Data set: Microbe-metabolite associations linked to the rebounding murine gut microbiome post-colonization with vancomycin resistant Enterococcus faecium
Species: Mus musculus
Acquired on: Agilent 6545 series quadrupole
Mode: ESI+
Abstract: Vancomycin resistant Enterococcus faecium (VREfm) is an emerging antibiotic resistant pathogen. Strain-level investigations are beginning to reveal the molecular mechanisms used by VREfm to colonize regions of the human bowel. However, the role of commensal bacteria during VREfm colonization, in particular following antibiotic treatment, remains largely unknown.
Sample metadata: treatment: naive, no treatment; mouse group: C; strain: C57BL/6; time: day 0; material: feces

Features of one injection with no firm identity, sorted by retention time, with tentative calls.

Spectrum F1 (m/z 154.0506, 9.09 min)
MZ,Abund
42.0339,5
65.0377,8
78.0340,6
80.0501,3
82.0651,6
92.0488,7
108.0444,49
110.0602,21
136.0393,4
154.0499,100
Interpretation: Likely formula C7H7NO3 ([M+H]+, ion C7H8NO3+). This scan alone may not settle the call. Estimated probability 0.88.
Candidates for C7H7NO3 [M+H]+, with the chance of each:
  1-Methyl-6-oxo-1,6-dihydropyridine-3-carboxylic acid, Cn1cc(C(=O)O)ccc1=O, p=17%
  other, p=83%
Peak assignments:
  42.0339 C2H4N+
  65.0377 C5H5+ loss of C2H3NO3
  78.0340 C5H4N+ loss of C2H4O3
  80.0501 C5H6N+ loss of C2H2O3
  82.0651 C5H8N+ loss of C2O3
  92.0488 C6H6N+ loss of CH2O3
  108.0444 C6H6NO+ loss of CH2O2
  110.0602 C6H8NO+ loss of CO2
  136.0393 C7H6NO2+ loss of H2O
  154.0499 precursor

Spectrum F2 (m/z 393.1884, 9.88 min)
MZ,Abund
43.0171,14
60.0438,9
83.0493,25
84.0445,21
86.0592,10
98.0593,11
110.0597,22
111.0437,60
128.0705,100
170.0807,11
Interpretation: Likely formula C16H28N2O9 ([M+H]+, ion C16H29N2O9+). Estimated probability 0.78.
Candidates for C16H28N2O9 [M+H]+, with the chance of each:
  CC(=O)NC1C(O)C(C)OC(OC2C(O)C(C)OC(O)C2NC(C)=O)C1O (in silico), p=8%
  CC(=O)NC1C(C)OC(OC2C(O)C(O)OC(C)C2NC(C)=O)C(O)C1O, p=6%
  other, p=86%
Peak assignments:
  43.0171 C2H3O+
  60.0438 C2H6NO+
  83.0493 C5H7O+
  84.0445 C4H6NO+
  86.0592 C4H8NO+
  98.0593 C5H8NO+
  110.0597 C6H8NO+
  111.0437 C6H7O2+
  128.0705 C6H10NO2+
  170.0807 C8H12NO3+

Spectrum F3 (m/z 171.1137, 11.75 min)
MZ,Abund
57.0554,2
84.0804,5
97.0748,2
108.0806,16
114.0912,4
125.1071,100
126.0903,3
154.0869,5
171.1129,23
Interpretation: Likely formula C8H14N2O2 ([M+H]+, ion C8H15N2O2+). Estimated probability 0.90.
Peak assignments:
  84.0804 C5H10N+ loss of C3H5NO2
  108.0806 C7H10N+ loss of CH5NO2
  114.0912 C6H12NO+ loss of C2H3NO
  125.1071 C7H13N2+ loss of CH2O2
  154.0869 C8H12NO2+ loss of NH3
  171.1129 precursor

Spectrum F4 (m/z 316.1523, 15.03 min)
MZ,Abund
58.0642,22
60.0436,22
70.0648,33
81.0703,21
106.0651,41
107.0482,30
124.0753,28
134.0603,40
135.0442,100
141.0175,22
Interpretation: By mass alone: 124.0753 C7H10NO+, 106.0651 C7H8N+, 70.0648 C4H8N+. Often a marker: 70.0648 (proline immonium); isomers are possible. Formula: undetermined. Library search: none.

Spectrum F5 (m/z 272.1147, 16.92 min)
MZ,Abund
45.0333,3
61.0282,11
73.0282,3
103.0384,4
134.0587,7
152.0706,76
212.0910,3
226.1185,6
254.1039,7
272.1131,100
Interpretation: Ranked ion formulas (unconfirmed): C12H18NO6+, score 0.93. Top candidate: [M+H]+ of C12H17NO6. If C12H18NO6+: peaks explained: 152.0706 C8H10NO2+, 103.0384 C4H7O3+, 73.0282 C3H5O2+, 61.0282 C2H5O2+. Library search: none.

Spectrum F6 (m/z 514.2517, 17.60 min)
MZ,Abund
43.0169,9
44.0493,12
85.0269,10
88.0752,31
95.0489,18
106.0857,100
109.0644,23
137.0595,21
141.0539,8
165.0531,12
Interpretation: By mass alone: 141.0539 C7H9O3+, 137.0595 C8H9O2+, 109.0644 C7H9O+, 106.0857 C4H12NO2+, 95.0489 C6H7O+, 88.0752 C4H10NO+, 44.0493 C2H6N+. Formula: undetermined. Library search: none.

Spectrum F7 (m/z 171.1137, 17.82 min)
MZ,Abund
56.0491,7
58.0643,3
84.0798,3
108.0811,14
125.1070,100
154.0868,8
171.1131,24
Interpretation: Likely formula C8H14N2O2 ([M+H]+, ion C8H15N2O2+). Estimated probability 0.90.
Peak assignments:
  56.0491 C3H6N+
  108.0811 C7H10N+ loss of CH5NO2
  125.1070 C7H13N2+ loss of CH2O2
  154.0868 C8H12NO2+ loss of NH3
  171.1131 precursor

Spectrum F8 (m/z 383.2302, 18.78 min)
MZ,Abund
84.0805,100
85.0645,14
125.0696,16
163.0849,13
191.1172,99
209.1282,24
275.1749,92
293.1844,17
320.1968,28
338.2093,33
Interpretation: By mass alone: 85.0645 C5H9O+, 84.0805 C5H10N+. Often a marker: 84.0805 (lysine or pipecolate immonium); isomers are possible. Formula: undetermined. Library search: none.

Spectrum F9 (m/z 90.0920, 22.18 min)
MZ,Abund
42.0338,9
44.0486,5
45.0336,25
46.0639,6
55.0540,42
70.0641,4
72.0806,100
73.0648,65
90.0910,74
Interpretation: Tentatively Dimethylethanolamine, CN(C)CCO (C4H11NO, [M+H]+). Estimated probability 0.55.
Candidates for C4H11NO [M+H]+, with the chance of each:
  Dimethylethanolamine, CN(C)CCO, p=55%
  3-aminobutan-2-ol, CC(N)C(C)O, p=15%
  other, p=30%
Peak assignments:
  42.0338 C2H4N+ loss of C2H8O
  44.0486 C2H6N+ loss of C2H6O
  45.0336 C2H5O+ loss of C2H7N
  55.0540 C4H7+ loss of H2O + NH3
  72.0806 C4H10N+ loss of H2O
  73.0648 C4H9O+ loss of NH3
  90.0910 precursor

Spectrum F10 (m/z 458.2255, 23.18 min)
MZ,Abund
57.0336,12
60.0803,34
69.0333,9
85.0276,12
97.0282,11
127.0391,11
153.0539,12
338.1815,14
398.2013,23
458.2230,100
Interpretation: Mass differences fit C2H4O2 to 398.2013. By mass alone: 153.0539 C8H9O3+, 127.0391 C6H7O3+, 97.0282 C5H5O2+, 69.0333 C4H5O+, 60.0803 C3H10N+, 57.0336 C3H5O+. Formula: undetermined. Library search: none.

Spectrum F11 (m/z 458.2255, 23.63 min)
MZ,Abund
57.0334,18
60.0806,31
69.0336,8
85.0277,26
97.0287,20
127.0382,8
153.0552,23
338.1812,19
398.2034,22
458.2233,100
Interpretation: By mass alone: 97.0287 C5H5O2+, 69.0336 C4H5O+, 60.0806 C3H10N+, 57.0334 C3H5O+. Formula: undetermined. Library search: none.

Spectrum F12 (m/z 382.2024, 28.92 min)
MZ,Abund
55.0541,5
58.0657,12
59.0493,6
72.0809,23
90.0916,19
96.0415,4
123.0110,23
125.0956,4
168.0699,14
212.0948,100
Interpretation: By mass alone: 90.0916 C4H12NO+, 72.0809 C4H10N+, 59.0493 C3H7O+. Formula: undetermined. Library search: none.
